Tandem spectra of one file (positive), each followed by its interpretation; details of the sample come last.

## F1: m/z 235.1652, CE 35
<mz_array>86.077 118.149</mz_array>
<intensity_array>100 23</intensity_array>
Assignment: Ion formula C10H23N2O4+; adduct and structure open. A better scan would help confirm this. Some main peaks are unassigned, so the spectrum may be mixed. The spectrum may be mixed. It comes off at 53.7 min.

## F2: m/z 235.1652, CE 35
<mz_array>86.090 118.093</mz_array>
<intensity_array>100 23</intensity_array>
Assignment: Ion formula C10H23N2O4+; adduct and structure open. A better scan would help confirm this. Some main peaks are unassigned, so the spectrum may be mixed. The spectrum may be mixed. It comes off at 53.6 min.

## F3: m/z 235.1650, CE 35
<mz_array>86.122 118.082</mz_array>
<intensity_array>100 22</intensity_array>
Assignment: Ion formula C10H23N2O4+; adduct and structure open. A better scan would help confirm this. Some main peaks are unassigned, so the spectrum may be mixed. The spectrum may be mixed. It comes off at 53.7 min.

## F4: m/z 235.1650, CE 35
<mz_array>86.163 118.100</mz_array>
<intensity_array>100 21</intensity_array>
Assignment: Ion formula C10H23N2O4+; adduct and structure open. A better scan would help confirm this. Some main peaks are unassigned, so the spectrum may be mixed. The spectrum may be mixed. It comes off at 53.7 min.

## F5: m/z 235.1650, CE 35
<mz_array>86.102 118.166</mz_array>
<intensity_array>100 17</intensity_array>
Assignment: Ion formula C10H23N2O4+; adduct and structure open. A better scan would help confirm this. Some main peaks are unassigned, so the spectrum may be mixed. The spectrum may be mixed. It comes off at 54.1 min.

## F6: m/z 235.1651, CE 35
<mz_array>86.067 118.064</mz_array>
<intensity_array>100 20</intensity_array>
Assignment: Ion formula C10H23N2O4+; adduct and structure open. A better scan would help confirm this. Some main peaks are unassigned, so the spectrum may be mixed. The spectrum may be mixed. It comes off at 54.0 min.

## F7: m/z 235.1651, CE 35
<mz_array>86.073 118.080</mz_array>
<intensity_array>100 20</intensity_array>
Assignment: Ion formula C10H23N2O4+; adduct and structure open. A better scan would help confirm this. The spectrum may be mixed. It comes off at 53.9 min.

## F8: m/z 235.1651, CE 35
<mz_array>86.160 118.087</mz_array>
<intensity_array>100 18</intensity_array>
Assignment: Ion formula C10H23N2O4+; adduct and structure open. A better scan would help confirm this. Some main peaks are unassigned, so the spectrum may be mixed. The spectrum may be mixed. It comes off at 53.9 min.

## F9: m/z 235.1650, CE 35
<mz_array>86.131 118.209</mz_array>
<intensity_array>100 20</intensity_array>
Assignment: Ion formula C10H23N2O4+; adduct and structure open. A better scan would help confirm this. Some main peaks are unassigned, so the spectrum may be mixed. The spectrum may be mixed. It comes off at 53.8 min.

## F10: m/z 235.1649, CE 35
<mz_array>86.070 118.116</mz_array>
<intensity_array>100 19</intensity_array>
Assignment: Ion formula C10H23N2O4+; adduct and structure open. A better scan would help confirm this. Some main peaks are unassigned, so the spectrum may be mixed. The spectrum may be mixed. It comes off at 53.8 min.

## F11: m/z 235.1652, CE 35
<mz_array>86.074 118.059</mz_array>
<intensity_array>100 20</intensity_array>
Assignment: Ion formula C10H23N2O4+; adduct and structure open. A better scan would help confirm this. The spectrum may be mixed. It comes off at 54.0 min.

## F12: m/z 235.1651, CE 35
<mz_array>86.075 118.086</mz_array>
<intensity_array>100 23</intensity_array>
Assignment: Ion formula C10H23N2O4+; adduct and structure open. A better scan would help confirm this. Some main peaks are unassigned, so the spectrum may be mixed. The spectrum may be mixed. It comes off at 53.7 min.

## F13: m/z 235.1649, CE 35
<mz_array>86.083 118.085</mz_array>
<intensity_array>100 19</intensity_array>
<ann>"" "C5H12NO2+"</ann>
Assignment: Ion formula C10H23N2O4+; adduct and structure open. A better scan would help confirm this. The spectrum may be mixed. It comes off at 53.9 min.

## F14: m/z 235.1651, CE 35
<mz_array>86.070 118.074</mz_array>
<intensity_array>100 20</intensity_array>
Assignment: Ion formula C10H23N2O4+; adduct and structure open. A better scan would help confirm this. Some main peaks are unassigned, so the spectrum may be mixed. The spectrum may be mixed. It comes off at 53.8 min.

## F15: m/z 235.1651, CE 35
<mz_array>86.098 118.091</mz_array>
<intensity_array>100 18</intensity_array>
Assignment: Ion formula C10H23N2O4+; adduct and structure open. Some main peaks are unassigned, so the spectrum may be mixed. The spectrum may be mixed. It comes off at 53.8 min.

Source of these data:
Source given for the study: Brassica oleracea var. capitata
Acquired on: LTQ-FT (Thermo Fisher Scientific)
Run details: tissue: leaf; cultivar: YR Tenkuu; organism: Brassica oleracea var. capitata
Project: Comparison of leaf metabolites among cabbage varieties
